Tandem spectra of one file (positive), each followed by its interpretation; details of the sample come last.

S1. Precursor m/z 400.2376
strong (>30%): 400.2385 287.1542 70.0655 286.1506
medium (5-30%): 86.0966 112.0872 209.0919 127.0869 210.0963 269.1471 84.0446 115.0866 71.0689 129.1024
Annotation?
Low-mass fragments fit 129.1024 C6H13N2O+, 127.0869 C6H11N2O+, 115.0866 C5H11N2O+, 112.0872 C5H10N3+, 86.0966 C5H12N+, 84.0446 C4H6NO+, 70.0655 C4H8N+. Candidate ion formulas, none certain: C18H34N5O3S+ (81% of fragment height). tR 111 s.

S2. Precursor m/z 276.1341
strong (>30%): 188.0707 [C11H10NO2+ (C3H8N2O lost)] 205.0973 [C11H13N2O2+ (C3H5NO lost)]
medium (5-30%): 120.0808 [C8H10N+] 276.1343 [C14H18N3O3+ (precursor)] 146.0602 [C9H8NO+] 99.0554 [C4H7N2O+] 231.1129 [C13H15N2O2+ (CH3NO lost)] 259.1079 [C14H15N2O3+ (NH3 lost)]
weak (<5%): 230.1290 [C13H16N3O+ (CH2O2 lost)] 132.0808 [C9H10N+] 86.0966 [C5H12N+] 130.0651 [C9H8N+] 187.0868 [C11H11N2O+ (C3H7NO2 lost)] 159.0916 [C10H11N2+]
Which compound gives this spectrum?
[M+H]+ of C14H17N3O3; a weak lead is Alanyl-tryptophan, CC(N)C(=O)NC(Cc1c[nH]c2ccccc12)C(=O)O or something close to it. Likely class: Carboxylic acids and derivatives. tR 113 s.
Candidates for C14H17N3O3 [M+H]+, with the chance of each: Alanyl-tryptophan, CC(N)C(=O)NC(Cc1c[nH]c2ccccc12)C(=O)O (0.69); CC(N)C(=O)NC(Cc1cc2ccccc2[nH]1)C(=O)O (0.04); other (0.27)

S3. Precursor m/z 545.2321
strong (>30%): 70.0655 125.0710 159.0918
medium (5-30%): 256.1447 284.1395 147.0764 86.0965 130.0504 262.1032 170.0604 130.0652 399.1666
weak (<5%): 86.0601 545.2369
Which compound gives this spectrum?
Low-mass fragments fit 159.0918 C10H11N2+, 147.0764 C5H11N2O3+, 130.0652 C9H8N+, 130.0504 C5H8NO3+, 125.0710 C6H9N2O+, 86.0965 C5H12N+, 70.0655 C4H8N+. tR 114 s.

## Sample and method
Sample origin: Bacteroides thetaiotaomicron
Instrument: Q Exactive
Preparation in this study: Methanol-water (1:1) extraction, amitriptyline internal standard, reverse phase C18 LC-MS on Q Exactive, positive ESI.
Extract: methanol-water (1:1)
Setting: anaerobic
Strain: VPI-5482
Method: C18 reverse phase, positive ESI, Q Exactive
Treatment: none (BHI only)
Material: culture supernatant
Medium: diluted BHI
Dose: 100 uL
Time: 12 h
Dataset: Bacteroides thetaiotaomicron
Tags: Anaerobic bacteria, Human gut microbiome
